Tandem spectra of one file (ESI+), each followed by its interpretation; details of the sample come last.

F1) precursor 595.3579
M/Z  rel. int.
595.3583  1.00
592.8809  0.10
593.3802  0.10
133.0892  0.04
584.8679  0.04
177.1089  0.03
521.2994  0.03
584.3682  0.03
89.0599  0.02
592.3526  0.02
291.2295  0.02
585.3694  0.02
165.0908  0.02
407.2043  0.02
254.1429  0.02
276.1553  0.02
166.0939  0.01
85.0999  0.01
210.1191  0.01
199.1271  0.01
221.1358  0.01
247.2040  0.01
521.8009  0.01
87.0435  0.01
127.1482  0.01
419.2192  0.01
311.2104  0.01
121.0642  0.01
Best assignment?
Small ions: 127.1482 C9H19+, 89.0599 C4H9O2+, 87.0435 C4H7O2+. RT = 371 s

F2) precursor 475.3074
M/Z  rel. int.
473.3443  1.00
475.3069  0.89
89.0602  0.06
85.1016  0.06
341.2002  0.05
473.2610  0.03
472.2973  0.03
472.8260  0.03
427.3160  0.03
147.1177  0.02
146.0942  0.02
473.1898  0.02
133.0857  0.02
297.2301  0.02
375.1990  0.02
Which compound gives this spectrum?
Small ions: 89.0602 C4H9O2+, 85.1016 C6H13+. RT = 378 s

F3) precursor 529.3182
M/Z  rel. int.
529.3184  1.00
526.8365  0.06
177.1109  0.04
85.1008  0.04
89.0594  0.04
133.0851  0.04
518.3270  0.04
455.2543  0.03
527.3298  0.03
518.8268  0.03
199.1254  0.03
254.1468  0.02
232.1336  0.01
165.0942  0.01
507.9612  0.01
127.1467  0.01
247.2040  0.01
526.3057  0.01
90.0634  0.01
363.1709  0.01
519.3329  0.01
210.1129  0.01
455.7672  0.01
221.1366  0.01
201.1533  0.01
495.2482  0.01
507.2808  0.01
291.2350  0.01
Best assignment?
Tentative composition C31H45O7+. This scan alone may not settle the call. RT = 372 s

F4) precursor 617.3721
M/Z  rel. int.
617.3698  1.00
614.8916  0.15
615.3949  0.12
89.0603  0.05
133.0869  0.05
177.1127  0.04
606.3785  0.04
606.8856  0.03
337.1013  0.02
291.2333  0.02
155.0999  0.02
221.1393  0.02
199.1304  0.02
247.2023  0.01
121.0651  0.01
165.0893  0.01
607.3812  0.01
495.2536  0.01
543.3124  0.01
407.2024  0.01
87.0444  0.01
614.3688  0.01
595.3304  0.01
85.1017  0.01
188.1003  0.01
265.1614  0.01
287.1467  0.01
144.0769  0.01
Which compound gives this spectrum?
Small ions: 121.0651 C8H9O+, 89.0603 C4H9O2+, 87.0444 C4H7O2+, 85.1017 C6H13+. RT = 369 s

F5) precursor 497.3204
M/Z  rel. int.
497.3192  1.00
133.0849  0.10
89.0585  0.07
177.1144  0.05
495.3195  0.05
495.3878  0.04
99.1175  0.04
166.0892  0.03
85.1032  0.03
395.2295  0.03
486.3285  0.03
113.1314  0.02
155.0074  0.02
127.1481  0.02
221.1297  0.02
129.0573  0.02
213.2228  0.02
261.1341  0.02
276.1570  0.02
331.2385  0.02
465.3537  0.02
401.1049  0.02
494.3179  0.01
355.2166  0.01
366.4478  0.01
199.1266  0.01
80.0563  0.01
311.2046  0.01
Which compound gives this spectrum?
Small ions: 127.1481 C9H19+, 113.1314 C8H17+, 99.1175 C7H15+. RT = 379 s

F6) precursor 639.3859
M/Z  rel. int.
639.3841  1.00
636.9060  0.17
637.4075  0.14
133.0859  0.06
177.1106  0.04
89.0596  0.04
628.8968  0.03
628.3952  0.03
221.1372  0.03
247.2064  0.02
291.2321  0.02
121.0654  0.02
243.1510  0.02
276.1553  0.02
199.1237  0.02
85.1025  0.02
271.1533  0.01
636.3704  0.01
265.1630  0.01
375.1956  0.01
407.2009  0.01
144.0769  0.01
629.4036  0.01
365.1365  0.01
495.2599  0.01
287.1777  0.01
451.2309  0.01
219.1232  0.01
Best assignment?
Small ions: 133.0859 C6H13O3+, 121.0654 C8H9O+, 89.0596 C4H9O2+. RT = 369 s

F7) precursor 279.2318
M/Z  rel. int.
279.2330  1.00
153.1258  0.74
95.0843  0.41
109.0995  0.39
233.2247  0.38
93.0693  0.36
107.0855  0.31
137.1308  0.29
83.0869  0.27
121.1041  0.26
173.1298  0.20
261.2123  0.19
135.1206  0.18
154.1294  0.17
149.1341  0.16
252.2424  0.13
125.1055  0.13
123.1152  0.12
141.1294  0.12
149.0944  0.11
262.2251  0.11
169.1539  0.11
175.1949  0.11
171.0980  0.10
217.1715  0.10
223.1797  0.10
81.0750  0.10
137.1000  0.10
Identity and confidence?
Ion formula C18H31O2+; adduct and structure open. Some main peaks are unassigned, so the spectrum may be mixed. RT = 377 s

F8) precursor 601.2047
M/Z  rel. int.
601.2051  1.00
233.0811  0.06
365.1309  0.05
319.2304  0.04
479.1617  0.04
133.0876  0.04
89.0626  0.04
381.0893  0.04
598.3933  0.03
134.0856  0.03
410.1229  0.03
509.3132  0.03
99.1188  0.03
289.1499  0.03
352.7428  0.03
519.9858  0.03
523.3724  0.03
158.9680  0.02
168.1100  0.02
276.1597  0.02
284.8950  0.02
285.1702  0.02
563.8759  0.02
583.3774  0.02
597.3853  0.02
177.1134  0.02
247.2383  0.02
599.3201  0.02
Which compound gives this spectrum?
Tentative composition C32H34NaO10+. This scan alone may not settle the call. RT = 376 s

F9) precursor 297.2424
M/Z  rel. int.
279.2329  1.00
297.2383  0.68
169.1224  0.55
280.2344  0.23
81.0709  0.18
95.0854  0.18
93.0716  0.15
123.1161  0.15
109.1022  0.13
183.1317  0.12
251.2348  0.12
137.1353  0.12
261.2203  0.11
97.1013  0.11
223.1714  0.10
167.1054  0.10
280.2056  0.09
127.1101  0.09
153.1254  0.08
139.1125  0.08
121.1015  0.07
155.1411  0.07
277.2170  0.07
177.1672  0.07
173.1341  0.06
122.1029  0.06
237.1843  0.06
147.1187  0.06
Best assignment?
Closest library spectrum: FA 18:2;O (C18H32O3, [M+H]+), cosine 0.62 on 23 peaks; too weak to name it. Formula candidates: C18H33O3+ (score 0.91, explains 44%). Under C18H33O3+: fragments: 279.2329 C18H31O2+, 261.2203 C18H29O+, 237.1843 C15H25O2+, 169.1224 C10H17O2+, 139.1125 C9H15O+, 123.1161 C9H15+, 121.1015 C9H13+, 97.1013 C7H13+, 95.0854 C7H11+. Losses from the precursor: 2 H2O to 261.2203. RT = 374 s

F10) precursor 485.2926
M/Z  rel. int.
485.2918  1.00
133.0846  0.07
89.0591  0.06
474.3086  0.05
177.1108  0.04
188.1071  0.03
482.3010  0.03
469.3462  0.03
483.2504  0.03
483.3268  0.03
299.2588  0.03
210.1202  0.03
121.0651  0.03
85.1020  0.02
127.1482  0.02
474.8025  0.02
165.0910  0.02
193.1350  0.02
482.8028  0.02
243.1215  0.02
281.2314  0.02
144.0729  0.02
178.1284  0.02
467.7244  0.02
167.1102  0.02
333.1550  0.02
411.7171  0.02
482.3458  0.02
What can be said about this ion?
Small ions: 127.1482 C9H19+, 121.0651 C8H9O+, 89.0591 C4H9O2+. RT = 373 s

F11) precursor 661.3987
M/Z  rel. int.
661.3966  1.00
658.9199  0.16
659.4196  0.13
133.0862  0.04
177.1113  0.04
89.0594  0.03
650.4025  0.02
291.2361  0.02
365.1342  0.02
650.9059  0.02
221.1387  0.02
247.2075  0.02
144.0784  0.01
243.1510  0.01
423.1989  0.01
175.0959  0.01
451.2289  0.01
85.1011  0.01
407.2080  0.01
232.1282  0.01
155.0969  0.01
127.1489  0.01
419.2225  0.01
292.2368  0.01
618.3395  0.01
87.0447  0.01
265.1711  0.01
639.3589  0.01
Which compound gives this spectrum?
Tentative composition C30H61O15+. RT = 368 s

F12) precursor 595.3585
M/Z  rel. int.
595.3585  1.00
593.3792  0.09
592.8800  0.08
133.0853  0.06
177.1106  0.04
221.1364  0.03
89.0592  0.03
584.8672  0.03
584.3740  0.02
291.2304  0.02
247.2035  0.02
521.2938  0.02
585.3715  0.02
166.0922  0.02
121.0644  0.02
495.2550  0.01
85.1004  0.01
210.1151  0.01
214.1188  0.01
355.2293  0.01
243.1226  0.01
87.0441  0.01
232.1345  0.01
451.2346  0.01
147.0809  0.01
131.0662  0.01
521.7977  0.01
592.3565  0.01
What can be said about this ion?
Small ions: 89.0592 C4H9O2+, 87.0441 C4H7O2+, 85.1004 C6H13+. RT = 370 s

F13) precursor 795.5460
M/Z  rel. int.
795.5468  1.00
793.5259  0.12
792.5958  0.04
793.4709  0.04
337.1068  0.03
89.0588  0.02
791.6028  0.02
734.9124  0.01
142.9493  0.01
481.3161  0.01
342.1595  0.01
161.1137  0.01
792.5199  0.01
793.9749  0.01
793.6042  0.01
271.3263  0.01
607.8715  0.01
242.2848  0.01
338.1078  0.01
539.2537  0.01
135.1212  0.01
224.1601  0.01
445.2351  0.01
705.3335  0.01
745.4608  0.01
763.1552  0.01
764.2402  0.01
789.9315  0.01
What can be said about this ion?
Tentative composition C39H80NaO14+. Another ion of the same compound would help confirm this. RT = 378 s

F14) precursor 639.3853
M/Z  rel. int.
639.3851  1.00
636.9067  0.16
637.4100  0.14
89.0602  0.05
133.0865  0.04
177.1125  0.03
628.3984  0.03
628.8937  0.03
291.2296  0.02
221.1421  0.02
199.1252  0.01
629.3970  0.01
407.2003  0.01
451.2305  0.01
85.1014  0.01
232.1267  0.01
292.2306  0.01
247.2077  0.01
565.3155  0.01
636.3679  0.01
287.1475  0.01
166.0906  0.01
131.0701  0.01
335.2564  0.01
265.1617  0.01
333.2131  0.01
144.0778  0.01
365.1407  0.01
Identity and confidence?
Small ions: 133.0865 C6H13O3+, 89.0602 C4H9O2+, 85.1014 C6H13+. RT = 369 s

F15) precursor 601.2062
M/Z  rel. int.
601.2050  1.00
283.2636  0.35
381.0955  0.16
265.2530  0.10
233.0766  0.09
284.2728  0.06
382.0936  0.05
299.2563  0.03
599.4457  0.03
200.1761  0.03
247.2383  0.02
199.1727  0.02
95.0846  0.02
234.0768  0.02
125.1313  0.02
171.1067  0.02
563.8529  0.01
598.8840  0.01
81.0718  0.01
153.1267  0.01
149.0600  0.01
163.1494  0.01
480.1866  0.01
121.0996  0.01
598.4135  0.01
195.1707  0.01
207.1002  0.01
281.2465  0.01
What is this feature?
Tentative composition C32H34NaO10+. This scan alone may not settle the call. RT = 380 s

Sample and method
Sample origin: Homo sapiens
Instrument: maXis
Study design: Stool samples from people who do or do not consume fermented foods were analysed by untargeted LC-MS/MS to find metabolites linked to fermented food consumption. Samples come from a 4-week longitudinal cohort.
Material: feces
Dataset: Danone fermentation study
MassIVE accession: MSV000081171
